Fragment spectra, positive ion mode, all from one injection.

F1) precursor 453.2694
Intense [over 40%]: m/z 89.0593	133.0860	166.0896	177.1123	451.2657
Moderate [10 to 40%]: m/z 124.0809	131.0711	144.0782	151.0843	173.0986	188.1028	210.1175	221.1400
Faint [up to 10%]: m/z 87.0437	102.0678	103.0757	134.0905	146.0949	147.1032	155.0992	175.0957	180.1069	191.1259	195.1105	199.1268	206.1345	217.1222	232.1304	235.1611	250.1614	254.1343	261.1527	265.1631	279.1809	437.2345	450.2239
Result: Ion formula probably C21H41O10+. This scan alone may not settle the call. (p = 0.73). RT = 3.4 min.
Possible structures for C21H40O10 [M+H]+ (probability): 0.24 C#CCOCCOCCOCCOCCOCCOCCOCCOCCOCCO; 0.04 CCCCCC(=O)OCCOCCOCCOCCOCCOCCOCCC(=O)O; 0.03 CC(C)OCCOCCOCCOCCOCCOCCOC(=O)CCCCC(=O)O; 0.69 something else
Annotated peaks: m/z 87.0437 C4H7O2+; m/z 89.0593 C4H9O2+; m/z 103.0757 C5H11O2+; m/z 131.0711 C6H11O3+; m/z 175.0957 C8H15O4+; m/z 217.1222 C14H17O2+; m/z 279.1809 C13H27O6+

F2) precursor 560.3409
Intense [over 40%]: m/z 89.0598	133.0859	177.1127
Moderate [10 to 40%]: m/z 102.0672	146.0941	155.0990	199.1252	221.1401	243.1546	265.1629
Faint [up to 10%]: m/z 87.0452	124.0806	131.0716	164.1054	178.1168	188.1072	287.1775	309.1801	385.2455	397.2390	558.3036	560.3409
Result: Ion formula probably C28H50NO10+. This scan alone may not settle the call. (p = 0.81). RT = 3.4 min.
Annotated peaks: m/z 89.0598 C4H9O2+; m/z 188.1072 C12H14NO+; m/z 221.1401 C13H19NO2+•; m/z 560.3409 C28H50NO10+ (precursor)

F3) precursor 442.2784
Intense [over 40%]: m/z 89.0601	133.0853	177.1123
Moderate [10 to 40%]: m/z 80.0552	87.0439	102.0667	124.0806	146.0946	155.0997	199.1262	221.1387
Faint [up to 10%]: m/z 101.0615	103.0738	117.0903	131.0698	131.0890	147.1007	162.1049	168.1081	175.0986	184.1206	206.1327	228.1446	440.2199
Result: Ion formula probably C23H40NO7+. This scan alone may not settle the call. (p = 0.73). RT = 3.4 min.
Annotated peaks: m/z 87.0439 C4H7O2+; m/z 89.0601 C4H9O2+; m/z 117.0903 C6H13O2+; m/z 131.0698 C6H11O3+; m/z 221.1387 C10H21O5+
